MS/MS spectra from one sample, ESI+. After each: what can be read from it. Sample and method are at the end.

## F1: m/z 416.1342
337.0700 100 C19H13O6+ (C2H9NO2 lost)
309.0753 68 C18H13O5+ (C3H9NO3 lost)
380.1125 59 C21H18NO6+ (2 H2O lost)
398.1232 40 C21H20NO7+ (H2O lost)
311.0909 39 C18H15O5+ (C3H7NO3 lost)
62.0602 25 C2H8NO+
115.0866 15
338.0732 12
310.0784 9
399.1273 6
Assignment: C21H22NO8+; most likely C21H21NO8 as [M+H]+. No structure assigned. Confidence 0.72. It comes off at 633 s.
Candidates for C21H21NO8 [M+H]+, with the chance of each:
  Fridamycin G, CC(O)(CC(=O)NCCO)Cc1cc(O)c2c(c1O)C(=O)c1cccc(O)c1C2=O, p=39%
  CN(C)CCc1cc2c(cc1C(O)=C(O)c1ccc3c(c1C(=O)O)OCO3)OCO2, p=5%
  something else, p=56%

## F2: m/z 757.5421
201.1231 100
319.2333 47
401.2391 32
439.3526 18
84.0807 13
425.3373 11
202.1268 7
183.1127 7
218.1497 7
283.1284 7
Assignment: Small ions: 84.0807 C5H10N+. It comes off at 608 s.

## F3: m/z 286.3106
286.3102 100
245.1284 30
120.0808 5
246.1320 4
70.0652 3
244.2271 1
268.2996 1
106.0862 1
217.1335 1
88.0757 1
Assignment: Small ions: 70.0652 C4H8N+. It comes off at 643 s.

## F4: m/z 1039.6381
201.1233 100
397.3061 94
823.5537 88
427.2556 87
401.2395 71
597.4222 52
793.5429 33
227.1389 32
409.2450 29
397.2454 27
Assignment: No confident match or formula. It comes off at 568 s.

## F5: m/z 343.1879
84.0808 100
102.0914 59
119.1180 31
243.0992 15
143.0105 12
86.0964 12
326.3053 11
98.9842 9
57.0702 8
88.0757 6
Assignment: Small ions: 119.1180 C5H15N2O+, 102.0914 C5H12NO+, 88.0757 C4H10NO+, 86.0964 C5H12N+, 84.0808 C5H10N+, 57.0702 C4H9+. Commonly read as 84.0808 (lysine or pipecolate immonium), though other structures fit. It comes off at 640 s.

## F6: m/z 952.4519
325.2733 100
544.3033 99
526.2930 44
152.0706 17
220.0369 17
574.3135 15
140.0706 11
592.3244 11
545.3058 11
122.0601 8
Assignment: Small ions: 152.0706 C8H10NO2+, 140.0706 C7H10NO2+, 122.0601 C7H8NO+. It comes off at 652 s.

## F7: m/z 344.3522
344.3517 100 C21H46NO2+ precursor
88.0757 10 C4H10NO+
84.0808 9 C5H10N+
102.0913 6 C5H12NO+
283.2631 4
240.2320 3
119.1179 3
106.0862 2 C4H12NO2+
241.2354 2
120.1018 1 C5H14NO2+
Assignment: Ion formula probably C21H46NO2+. Confidence 0.78. It comes off at 643 s.
Candidates, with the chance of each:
  2-[heptadecyl(2-hydroxyethyl)amino]ethanol, CCCCCCCCCCCCCCCCCN(CCO)CCO as [M+H]+, p=37%
  Heneicosanoic acid, CCCCCCCCCCCCCCCCCCCCC(=O)O as [M+NH4]+, p=5%
  hexadecyl-bis(2-hydroxyethyl)-methylazanium, CCCCCCCCCCCCCCCC[N+](C)(CCO)CCO as [M]+, p=5%
  something else, p=53%

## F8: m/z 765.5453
765.5459 100 C38H74N6NaO8+ precursor
665.4459 22 C33H62N4NaO8+ (C5H12N2 lost)
465.3302 10
565.4298 8
323.2052 7
423.2220 6 C18H32N4NaO6+
365.3134 4
523.3222 4
666.4521 4
223.1052 3 C9H16N2NaO3+
Assignment: C38H74N6NaO8+; most likely C38H74N6O8 as [M+Na]+. No structure assigned. Likely class: Fatty Acyls. Another ion of the same compound would help confirm this. Confidence 0.89. It comes off at 604 s.

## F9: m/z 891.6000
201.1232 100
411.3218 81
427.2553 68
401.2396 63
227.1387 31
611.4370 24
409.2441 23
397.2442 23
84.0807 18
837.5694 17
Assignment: Neutral losses: 3 H2O to 837.5694. Small ions: 84.0807 C5H10N+. Commonly read as 84.0807 (lysine or pipecolate immonium), though other structures fit. It comes off at 583 s.

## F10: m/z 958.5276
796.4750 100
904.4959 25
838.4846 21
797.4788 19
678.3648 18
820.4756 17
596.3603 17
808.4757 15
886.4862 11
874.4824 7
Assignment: Neutral losses: 3 H2O to 904.4959, C6H10O5 to 796.4750. It comes off at 586 s.

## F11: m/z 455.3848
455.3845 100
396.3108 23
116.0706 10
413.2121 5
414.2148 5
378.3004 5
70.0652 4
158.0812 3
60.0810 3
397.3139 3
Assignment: Formula candidates: C26H51N2O4+, score 0.52. Top candidate: [M+H]+ of C26H50N2O4. Assuming C26H51N2O4+: assigned ions: 396.3108 C23H42NO4+, 378.3004 C23H40NO3+, 158.0812 C7H12NO3+, 116.0706 C5H10NO2+, 70.0652 C4H8N+, 60.0810 C3H10N+. Neutral losses: C3H9N to 396.3108. It comes off at 624 s.

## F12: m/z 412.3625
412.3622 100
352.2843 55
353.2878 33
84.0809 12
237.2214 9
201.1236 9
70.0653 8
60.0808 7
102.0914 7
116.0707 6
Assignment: Small ions: 116.0707 C5H10NO2+, 102.0914 C5H12NO+, 84.0809 C5H10N+, 70.0653 C4H8N+, 60.0808 C3H10N+. Commonly read as 84.0809 (lysine or pipecolate immonium), though other structures fit. It comes off at 645 s.

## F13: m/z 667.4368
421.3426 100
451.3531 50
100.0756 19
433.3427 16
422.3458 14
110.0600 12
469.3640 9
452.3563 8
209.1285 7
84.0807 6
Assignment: Small ions: 110.0600 C6H8NO+, 100.0756 C5H10NO+, 84.0807 C5H10N+. It comes off at 584 s.

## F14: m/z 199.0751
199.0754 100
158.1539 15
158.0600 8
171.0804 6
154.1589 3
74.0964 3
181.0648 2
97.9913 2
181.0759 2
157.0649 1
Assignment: C13H11O2+; most likely C13H10O2 as [M+H]+. No structure assigned. It comes off at 614 s.

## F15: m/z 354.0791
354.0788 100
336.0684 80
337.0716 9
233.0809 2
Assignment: Formula candidates: C19H16NO4S+, score 0.81. Top candidate: [M+H]+ of C19H15NO4S. Neutral losses: H2O to 336.0684. It comes off at 639 s.

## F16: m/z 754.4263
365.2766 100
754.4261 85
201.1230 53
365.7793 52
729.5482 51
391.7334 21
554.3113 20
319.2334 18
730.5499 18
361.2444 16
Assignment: Unknown. It comes off at 591 s.

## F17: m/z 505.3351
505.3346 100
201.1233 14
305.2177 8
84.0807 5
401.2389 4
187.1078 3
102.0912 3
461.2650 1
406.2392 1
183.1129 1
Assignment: Small ions: 102.0912 C5H12NO+, 84.0807 C5H10N+. Commonly read as 84.0807 (lysine or pipecolate immonium), though other structures fit. It comes off at 613 s.

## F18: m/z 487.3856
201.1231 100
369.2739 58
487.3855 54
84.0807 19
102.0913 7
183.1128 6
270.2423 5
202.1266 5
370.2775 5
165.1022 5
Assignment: Formula candidates: C25H51N4O5+, score 0.73. Top candidate: [M+H]+ of C25H50N4O5. Assuming C25H51N4O5+: fragment formulas: 369.2739 C20H37N2O4+, 270.2423 C16H32NO2+, 201.1231 C9H17N2O3+, 183.1128 C9H15N2O2+, 165.1022 C9H13N2O+, 102.0913 C5H12NO+, 84.0807 C5H10N+. It comes off at 557 s.

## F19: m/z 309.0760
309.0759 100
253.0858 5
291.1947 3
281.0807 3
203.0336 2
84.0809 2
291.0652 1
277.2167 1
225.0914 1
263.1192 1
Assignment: Neutral losses: H2O to 291.0652, CO to 281.0807. Small ions: 84.0809 C5H10N+. Commonly read as 84.0809 (lysine or pipecolate immonium), though other structures fit. It comes off at 638 s.

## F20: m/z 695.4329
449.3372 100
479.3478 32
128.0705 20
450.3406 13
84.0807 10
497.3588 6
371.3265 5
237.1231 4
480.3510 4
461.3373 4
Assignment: Small ions: 128.0705 C6H10NO2+, 84.0807 C5H10N+. It comes off at 593 s.

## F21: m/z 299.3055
268.2634 100 C17H34NO+ (CH5N lost)
299.3055 72 C18H39N2O+ precursor
282.2790 23 C18H36NO+ (NH3 lost)
269.2668 10
60.0446 6 C2H6NO+
258.2427 5
258.2792 5 C16H36NO+ (C2H3N lost)
270.2789 2
259.1440 2
Assignment: Tentatively N-[3-(methylamino)propyl]tetradecanamide, CCCCCCCCCCCCCC(=O)NCCCNC or a related isomer (C18H38N2O, [M+H]+). Confidence 0.63. It comes off at 598 s.
Candidates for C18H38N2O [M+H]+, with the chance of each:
  N-[3-(methylamino)propyl]tetradecanamide, CCCCCCCCCCCCCC(=O)NCCCNC, p=63%
  something else, p=37%

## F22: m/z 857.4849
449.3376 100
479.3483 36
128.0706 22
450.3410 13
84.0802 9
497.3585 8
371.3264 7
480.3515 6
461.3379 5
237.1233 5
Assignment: Small ions: 128.0706 C6H10NO2+, 84.0802 C5H10N+. It comes off at 585 s.

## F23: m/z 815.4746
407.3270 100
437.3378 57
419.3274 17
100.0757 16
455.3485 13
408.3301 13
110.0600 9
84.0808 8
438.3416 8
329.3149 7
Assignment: Small ions: 110.0600 C6H8NO+, 100.0757 C5H10NO+, 84.0808 C5H10N+. It comes off at 570 s.

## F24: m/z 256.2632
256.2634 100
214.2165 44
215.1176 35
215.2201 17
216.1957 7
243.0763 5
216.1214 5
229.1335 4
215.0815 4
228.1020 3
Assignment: C16H34NO+; most likely C16H33NO as [M+H]+. No structure assigned. It comes off at 572 s.

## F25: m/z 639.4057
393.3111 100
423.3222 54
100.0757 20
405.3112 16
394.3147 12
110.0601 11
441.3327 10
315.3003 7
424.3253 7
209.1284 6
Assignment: Small ions: 110.0601 C6H8NO+, 100.0757 C5H10NO+. It comes off at 562 s.

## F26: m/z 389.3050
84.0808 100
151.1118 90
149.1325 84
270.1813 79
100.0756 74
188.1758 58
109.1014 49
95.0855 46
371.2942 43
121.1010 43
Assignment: Neutral losses: H2O to 371.2942. Small ions: 151.1118 C10H15O+, 149.1325 C11H17+, 121.1010 C9H13+, 109.1014 C8H13+, 100.0756 C5H10NO+, 95.0855 C7H11+, 84.0808 C5H10N+. Commonly read as 84.0808 (lysine or pipecolate immonium), though other structures fit. It comes off at 596 s.

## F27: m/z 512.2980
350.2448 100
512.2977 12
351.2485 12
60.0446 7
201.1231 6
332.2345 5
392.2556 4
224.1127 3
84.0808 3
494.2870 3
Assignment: Neutral losses: C6H10O5 to 350.2448. Small ions: 60.0446 C2H6NO+. It comes off at 575 s.

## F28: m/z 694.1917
339.0857 100 C19H15O6+
321.0753 20 C19H13O5+
340.0887 10
297.0751 8 C17H13O5+
201.1235 4
322.0792 3
283.0192 2
Assignment: Ion formula probably C38H32NO12+. Another ion of the same compound would help confirm this. Confidence 0.65. It comes off at 633 s.

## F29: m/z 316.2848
88.0756 100 C4H10NO+
316.2844 57 C18H38NO3+ precursor
255.2316 49 C16H31O2+ (C2H7NO lost)
106.0862 22 C4H12NO2+
70.0652 8 C4H8N+
84.0807 6 C5H10N+
256.2351 4
275.1501 3
102.0913 3
119.1180 2
Assignment: C18H38NO3+; most likely C18H37NO3 as [M+H]+. No structure assigned. Likely class: Fatty Acyls. Confidence 0.96. It comes off at 612 s.
Candidates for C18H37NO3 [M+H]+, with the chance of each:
  N,N-bis(2-hydroxyethyl)tetradecanamide, CCCCCCCCCCCCCC(=O)N(CCO)CCO, p=30%
  something else, p=70%

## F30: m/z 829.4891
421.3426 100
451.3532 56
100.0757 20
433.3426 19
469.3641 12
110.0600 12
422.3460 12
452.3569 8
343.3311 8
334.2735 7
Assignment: Small ions: 110.0600 C6H8NO+, 100.0757 C5H10NO+. It comes off at 578 s.

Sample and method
Organism or sample type: Micromonospora chokoriensis
Acquired on: Q Exactive
Sample metadata: medium: A1 agar; extract: Bligh and Dyer extraction, lower layer, methanol reconstituted; method: Q Exactive
Dataset: Micromonospora DesFerrioxamines
Keywords: Micromonospora, Desferrioxamine, Ferrioxamine
MassIVE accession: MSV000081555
